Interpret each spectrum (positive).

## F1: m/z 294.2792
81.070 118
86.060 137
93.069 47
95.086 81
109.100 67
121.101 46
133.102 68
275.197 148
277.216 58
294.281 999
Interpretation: By mass alone: 121.101 C9H13+, 93.069 C7H9+, 86.060 C4H8NO+, 81.070 C6H9+. tR 387 s.

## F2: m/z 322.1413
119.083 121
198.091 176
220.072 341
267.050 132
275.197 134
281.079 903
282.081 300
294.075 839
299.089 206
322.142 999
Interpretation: Unassigned. tR 425 s.

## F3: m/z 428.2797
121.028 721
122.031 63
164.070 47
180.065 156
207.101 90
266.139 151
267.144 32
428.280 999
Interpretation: Tentative formulas, best first: C26H38NO4+ (score 0.47, explains 75%). tR 398 s.

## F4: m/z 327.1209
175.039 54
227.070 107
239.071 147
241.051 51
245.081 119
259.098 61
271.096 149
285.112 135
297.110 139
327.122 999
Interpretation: Reads as metal adduct ion. Confidence 0.60. tR 356 s.

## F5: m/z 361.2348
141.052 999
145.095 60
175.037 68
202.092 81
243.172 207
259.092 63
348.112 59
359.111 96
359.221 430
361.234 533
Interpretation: Best ion formula, uncertain: C20H34NaO4+. Confidence 0.71. tR 358 s.
Peak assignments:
- 141.052 = C5H10NaO3+
- 243.172 = C15H24NaO+
- 361.234 = C20H34NaO4+ (precursor)

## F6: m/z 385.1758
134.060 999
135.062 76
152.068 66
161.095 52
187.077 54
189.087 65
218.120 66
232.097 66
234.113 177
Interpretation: Ion C21H25N2O5+, likely [M+H]+ of C21H24N2O5; structure open. Confidence 0.75. tR 439 s.
Peak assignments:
- 134.060 = C8H8NO+
- 161.095 = C11H13O+
- 189.087 = C7H13N2O4+
- 232.097 = C13H14NO3+

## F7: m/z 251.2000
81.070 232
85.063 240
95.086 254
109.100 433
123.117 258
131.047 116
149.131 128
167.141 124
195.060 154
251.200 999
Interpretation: Composition C16H27O2+; not identified further. tR 405 s.

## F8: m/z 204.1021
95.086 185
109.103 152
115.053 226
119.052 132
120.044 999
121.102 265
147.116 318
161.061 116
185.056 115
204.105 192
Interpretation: Ion C12H14NO2+, likely [M+H]+ of C12H13NO2; structure open. A better scan would help confirm this. Confidence 0.73. tR 356 s.
Peak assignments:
- 115.053 = C9H7+ loss of C3H7NO2
- 120.044 = C7H6NO+ loss of C5H8O

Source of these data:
Organism: Citrus sinensis
Mass spectrometer: maXis 4G
Preparation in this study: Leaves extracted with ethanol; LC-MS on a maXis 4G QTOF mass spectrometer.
Extract: ethanol
Material: leaf
Method: maXis 4G LC-MS
Study: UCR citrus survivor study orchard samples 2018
